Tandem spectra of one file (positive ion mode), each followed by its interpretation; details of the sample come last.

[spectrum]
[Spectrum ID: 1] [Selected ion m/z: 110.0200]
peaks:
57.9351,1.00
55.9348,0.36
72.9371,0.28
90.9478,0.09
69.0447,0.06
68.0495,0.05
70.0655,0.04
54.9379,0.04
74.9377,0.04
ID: Reads as inorganic or metal-containing ion. Confidence 0.80. RT = 15.0 min

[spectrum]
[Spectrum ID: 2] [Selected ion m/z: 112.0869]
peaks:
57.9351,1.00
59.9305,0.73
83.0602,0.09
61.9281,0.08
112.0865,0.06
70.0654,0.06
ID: Best ion formula, uncertain: C5H10N3+. This scan alone may not settle the call. Some main peaks are unassigned, so the spectrum may be mixed. RT = 15.0 min

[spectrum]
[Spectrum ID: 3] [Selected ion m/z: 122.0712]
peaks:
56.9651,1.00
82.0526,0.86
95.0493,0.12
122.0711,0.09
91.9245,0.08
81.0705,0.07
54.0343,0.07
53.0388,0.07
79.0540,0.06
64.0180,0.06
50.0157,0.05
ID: Likely formula C6H7N3 ([M+H]+, ion C6H8N3+). RT = 15.0 min

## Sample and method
Sample origin: Homo sapiens
Instrument: Q Exactive
Study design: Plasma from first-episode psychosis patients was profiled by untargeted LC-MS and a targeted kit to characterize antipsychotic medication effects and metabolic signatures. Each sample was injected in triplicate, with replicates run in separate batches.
Clinical group: first episode psychosis
Material: plasma
Project: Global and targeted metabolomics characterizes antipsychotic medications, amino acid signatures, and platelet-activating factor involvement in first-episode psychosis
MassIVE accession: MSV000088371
